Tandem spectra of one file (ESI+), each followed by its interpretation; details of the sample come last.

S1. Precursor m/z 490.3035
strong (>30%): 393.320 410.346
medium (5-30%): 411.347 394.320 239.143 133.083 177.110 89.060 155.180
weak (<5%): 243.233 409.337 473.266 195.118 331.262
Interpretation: Ion C21H48NO9S+, likely [M+NH4]+ of C21H44O9S; structure open. Eluted at 5.6 min.

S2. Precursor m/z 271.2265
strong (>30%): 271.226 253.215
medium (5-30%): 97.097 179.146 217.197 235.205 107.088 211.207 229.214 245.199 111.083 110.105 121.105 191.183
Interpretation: Ion C16H31O3+, likely [M+H]+ of C16H30O3; structure open. Eluted at 5.9 min.
Assigned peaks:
  271.226 C16H31O3+ precursor
  253.215 C16H29O2+ (H2O lost)
  235.205 C16H27O+ (2 H2O lost)
  229.214 C14H29O2+ (C2H2O lost)

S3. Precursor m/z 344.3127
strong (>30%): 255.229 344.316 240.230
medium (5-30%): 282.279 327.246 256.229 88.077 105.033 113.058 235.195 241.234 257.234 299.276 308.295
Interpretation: Ion formula probably C20H42NO3+. A better scan would help confirm this. Eluted at 5.9 min.
Assigned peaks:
  344.316 C20H42NO3+ precursor
  308.295 C20H38NO+ (2 H2O lost)
  282.279 C18H36NO+ (C2H6O2 lost)
  255.229 C16H31O2+ (C4H11NO lost)
  240.230 C15H30NO+ (C5H12O2 lost)

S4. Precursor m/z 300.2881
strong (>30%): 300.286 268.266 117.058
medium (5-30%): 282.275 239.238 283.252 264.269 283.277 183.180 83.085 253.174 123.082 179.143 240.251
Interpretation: Ion formula probably C18H38NO2+. Eluted at 5.5 min.

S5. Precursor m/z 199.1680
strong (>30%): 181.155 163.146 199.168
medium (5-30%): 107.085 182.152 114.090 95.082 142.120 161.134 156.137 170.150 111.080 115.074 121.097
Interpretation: Ion formula C12H23O2+; adduct and structure open. Eluted at 5.8 min.

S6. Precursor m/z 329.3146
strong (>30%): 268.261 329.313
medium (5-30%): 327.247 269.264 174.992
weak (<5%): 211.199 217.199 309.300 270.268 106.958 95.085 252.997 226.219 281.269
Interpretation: Ion formula C19H41N2O2+; adduct and structure open. A better scan would help confirm this. Eluted at 5.5 min.
Possible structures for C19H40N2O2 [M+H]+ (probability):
  N,N-dimethyl-3-(tetradecanoylamino)propan-1-amine oxide, CCCCCCCCCCCCCC(=O)NCCC[N+](C)(C)[O-] 0.25
  none of these 0.75
Assigned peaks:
  329.313 C19H41N2O2+ precursor
  268.261 C17H34NO+ (C2H7NO lost)

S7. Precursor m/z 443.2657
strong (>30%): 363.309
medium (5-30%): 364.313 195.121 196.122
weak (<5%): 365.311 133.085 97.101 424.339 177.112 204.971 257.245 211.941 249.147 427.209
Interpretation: [M+H]+ of C20H42O8S; probably CCCCCCCCCCCCOCCOCCOCCOCCOS(=O)(=O)O or a near isomer. Likely class: Organic sulfuric acids and derivatives. Eluted at 5.8 min.
Possible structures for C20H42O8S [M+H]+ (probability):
  CCCCCCCCCCCCOCCOCCOCCOCCOS(=O)(=O)O 0.74
  none of these 0.26
Assigned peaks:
  363.309 C20H43O5+ (SO3 lost)
  195.121 C8H19O5+

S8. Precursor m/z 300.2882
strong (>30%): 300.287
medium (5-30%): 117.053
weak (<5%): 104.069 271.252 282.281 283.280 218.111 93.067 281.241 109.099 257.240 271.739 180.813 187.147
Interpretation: Ion formula C18H38NO2+; adduct and structure open. A better scan would help confirm this. Eluted at 5.6 min.

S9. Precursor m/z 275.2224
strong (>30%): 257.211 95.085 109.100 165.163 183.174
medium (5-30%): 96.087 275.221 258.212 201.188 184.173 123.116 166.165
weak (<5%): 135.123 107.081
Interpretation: Likely the lipid MG 12:0 (C15H30O4, [M+H]+). Eluted at 5.6 min.
Assigned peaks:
  275.221 C15H31O4+ precursor
  257.211 C15H29O3+ (H2O lost)
  183.174 C12H23O+ (C3H8O3 lost)
  165.163 C12H21+ (C3H10O4 lost)
  123.116 C9H15+ (C6H16O4 lost)
  109.100 C8H13+ (C7H18O4 lost)
  95.085 C7H11+ (C8H20O4 lost)

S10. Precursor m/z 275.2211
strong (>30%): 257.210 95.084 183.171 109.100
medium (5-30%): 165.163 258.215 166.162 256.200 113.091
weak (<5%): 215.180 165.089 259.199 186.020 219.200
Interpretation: Likely the lipid MG 12:0 (C15H30O4, [M+H]+). A better scan would help confirm this. Eluted at 5.6 min.
Assigned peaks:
  257.210 C15H29O3+ (H2O lost)
  165.163 C12H21+ (C3H10O4 lost)
  109.100 C8H13+ (C7H18O4 lost)

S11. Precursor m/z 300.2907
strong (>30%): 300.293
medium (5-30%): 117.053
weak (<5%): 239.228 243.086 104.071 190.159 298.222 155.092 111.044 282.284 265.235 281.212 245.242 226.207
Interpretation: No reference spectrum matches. No formula scored well. Low-mass fragments fit 104.071 C4H10NO2+. Eluted at 5.6 min.

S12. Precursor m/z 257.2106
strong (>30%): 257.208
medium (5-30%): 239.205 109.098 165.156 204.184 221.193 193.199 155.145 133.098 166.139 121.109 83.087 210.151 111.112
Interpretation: Ion formula probably C15H29O3+. Eluted at 5.6 min.

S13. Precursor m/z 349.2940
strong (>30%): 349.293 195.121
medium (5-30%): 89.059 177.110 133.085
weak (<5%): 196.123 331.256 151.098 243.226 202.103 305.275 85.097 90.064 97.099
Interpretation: Ion C19H41O5+, likely [M+H]+ of C19H40O5; structure open. A better scan would help confirm this. Eluted at 5.5 min.
Possible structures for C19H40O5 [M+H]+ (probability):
  2-[2-[2-(2-undecoxyethoxy)ethoxy]ethoxy]ethanol, CCCCCCCCCCCOCCOCCOCCOCCO 0.31
  2-[2-[2-[2-(2-methyldecoxy)ethoxy]ethoxy]ethoxy]ethanol, CCCCCCCCC(C)COCCOCCOCCOCCO 0.03
  none of these 0.66
Assigned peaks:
  349.293 C19H41O5+ precursor
  195.121 C8H19O5+ (C11H22 lost)

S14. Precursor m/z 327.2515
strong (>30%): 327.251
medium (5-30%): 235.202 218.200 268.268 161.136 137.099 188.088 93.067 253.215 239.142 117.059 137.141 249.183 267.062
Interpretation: Ion formula C17H36NaO4+; adduct and structure open. This ion alone may not settle the call. Eluted at 5.5 min.

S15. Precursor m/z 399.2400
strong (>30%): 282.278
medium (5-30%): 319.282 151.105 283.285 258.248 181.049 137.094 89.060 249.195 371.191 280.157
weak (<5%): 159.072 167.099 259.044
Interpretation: Ion formula C18H39O7S+; adduct and structure open. A better scan would help confirm this. Eluted at 5.7 min.

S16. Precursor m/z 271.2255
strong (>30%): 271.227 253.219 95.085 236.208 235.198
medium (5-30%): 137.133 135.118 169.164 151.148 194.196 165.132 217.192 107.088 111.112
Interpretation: Ion C16H31O3+, likely [M+H]+ of C16H30O3; structure open. Eluted at 5.8 min.

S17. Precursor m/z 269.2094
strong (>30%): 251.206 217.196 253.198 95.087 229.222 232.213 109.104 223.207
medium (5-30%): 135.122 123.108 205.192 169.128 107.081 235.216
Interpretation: Ion formula C16H29O3+; adduct and structure open. A better scan would help confirm this. Much of the strong signal is not assigned to this ion. Eluted at 5.8 min.

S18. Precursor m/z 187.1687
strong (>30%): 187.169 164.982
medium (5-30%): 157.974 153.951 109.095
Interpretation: Ion formula probably C11H23O2+. Eluted at 5.8 min.

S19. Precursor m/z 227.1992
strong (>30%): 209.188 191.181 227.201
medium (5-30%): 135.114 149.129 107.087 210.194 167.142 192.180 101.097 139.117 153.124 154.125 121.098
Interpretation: Ion formula C14H27O2+; adduct and structure open. A better scan would help confirm this. Eluted at 5.5 min.

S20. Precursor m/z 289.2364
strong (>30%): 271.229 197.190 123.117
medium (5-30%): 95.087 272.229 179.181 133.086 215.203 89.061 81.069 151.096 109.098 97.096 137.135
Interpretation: Ion formula C16H33O4+; adduct and structure open. A better scan would help confirm this. Eluted at 5.9 min.

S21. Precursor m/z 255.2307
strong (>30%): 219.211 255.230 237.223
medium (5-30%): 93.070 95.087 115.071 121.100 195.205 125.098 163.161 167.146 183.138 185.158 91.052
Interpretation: Ion formula C16H31O2+; adduct and structure open. Eluted at 5.9 min.

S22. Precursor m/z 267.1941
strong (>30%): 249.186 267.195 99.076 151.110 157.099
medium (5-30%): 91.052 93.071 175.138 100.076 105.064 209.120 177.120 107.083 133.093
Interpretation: Ion formula probably C16H27O3+. Eluted at 5.5 min.

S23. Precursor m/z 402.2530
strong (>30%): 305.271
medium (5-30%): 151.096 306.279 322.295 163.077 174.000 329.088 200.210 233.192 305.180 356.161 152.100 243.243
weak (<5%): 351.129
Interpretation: Ion formula probably C17H40NO7S+. A better scan would help confirm this. Eluted at 5.5 min.

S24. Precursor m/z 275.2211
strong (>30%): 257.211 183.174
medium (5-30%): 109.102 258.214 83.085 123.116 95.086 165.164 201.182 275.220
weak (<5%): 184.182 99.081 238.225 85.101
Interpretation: Likely the lipid MG 12:0 (C15H30O4, [M+H]+). Eluted at 5.8 min.
Assigned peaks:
  275.220 C15H31O4+ precursor
  257.211 C15H29O3+ (H2O lost)
  201.182 C12H25O2+ (C3H6O2 lost)
  183.174 C12H23O+ (C3H8O3 lost)
  165.164 C12H21+ (C3H10O4 lost)
  123.116 C9H15+ (C6H16O4 lost)
  109.102 C8H13+ (C7H18O4 lost)
  99.081 C6H11O+ (C9H20O3 lost)
  95.086 C7H11+ (C8H20O4 lost)
  83.085 C6H11+ (C9H20O4 lost)

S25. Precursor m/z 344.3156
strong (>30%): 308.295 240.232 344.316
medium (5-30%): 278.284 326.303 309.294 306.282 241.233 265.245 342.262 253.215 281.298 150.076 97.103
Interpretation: Ion C20H42NO3+, likely [M+H]+ of C20H41NO3; structure open. Eluted at 5.6 min.
Assigned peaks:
  344.316 C20H42NO3+ precursor
  326.303 C20H40NO2+ (H2O lost)
  308.295 C20H38NO+ (2 H2O lost)
  278.284 C19H36N+ (CH6O3 lost)
  240.232 C15H30NO+ (C5H12O2 lost)

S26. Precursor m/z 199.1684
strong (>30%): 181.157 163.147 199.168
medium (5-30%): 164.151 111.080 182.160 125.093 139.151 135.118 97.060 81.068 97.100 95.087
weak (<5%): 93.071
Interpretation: [M+H]+ of C12H22O2; probably gamma-Dodecalactone, CCCCCCCCC1CCC(=O)O1 or a near isomer. Likely class: Lactones. Eluted at 5.8 min.
Possible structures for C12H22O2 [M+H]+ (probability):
  5-Dodecanolide, CCCCCCCC1CCCC(=O)O1 0.30
  gamma-Dodecalactone, CCCCCCCCC1CCC(=O)O1 0.09
  7-Hexyloxepan-2-one, CCCCCCC1CCCCC(=O)O1 0.09
  none of these 0.52
Assigned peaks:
  199.168 C12H23O2+ precursor
  181.157 C12H21O+ (H2O lost)
  163.147 C12H19+ (2 H2O lost)
  111.080 C7H11O+ (C5H12O lost)
  97.100 C7H13+ (C5H10O2 lost)
  93.071 C7H9+ (C5H14O2 lost)

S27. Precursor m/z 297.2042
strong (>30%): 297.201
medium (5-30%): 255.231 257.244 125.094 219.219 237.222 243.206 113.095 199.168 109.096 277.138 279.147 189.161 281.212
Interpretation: Ion formula C15H30NaO4+; adduct and structure open. This ion alone may not settle the call. Eluted at 5.7 min.

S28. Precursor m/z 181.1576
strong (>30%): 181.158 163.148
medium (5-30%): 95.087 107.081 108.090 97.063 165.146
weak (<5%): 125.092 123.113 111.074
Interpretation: Ion C12H21O+, likely [M+H]+ of C12H20O; structure open. Eluted at 5.8 min.
Assigned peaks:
  181.158 C12H21O+ precursor
  163.148 C12H19+ (H2O lost)
  97.063 C6H9O+ (C6H12 lost)

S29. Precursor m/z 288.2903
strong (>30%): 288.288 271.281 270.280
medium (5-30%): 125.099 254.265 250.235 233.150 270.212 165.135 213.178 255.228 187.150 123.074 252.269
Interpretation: Ion formula C17H38NO2+; adduct and structure open. A better scan would help confirm this. Much of the strong signal is not assigned to this ion. Eluted at 5.6 min.

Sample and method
Sample origin: Homo sapiens
Acquired on: maXis
Preparation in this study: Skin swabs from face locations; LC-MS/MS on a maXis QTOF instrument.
Material: facial skin swab
Time: day 14, 88 hours after use
Treatment: Colgate facial cleanser
Data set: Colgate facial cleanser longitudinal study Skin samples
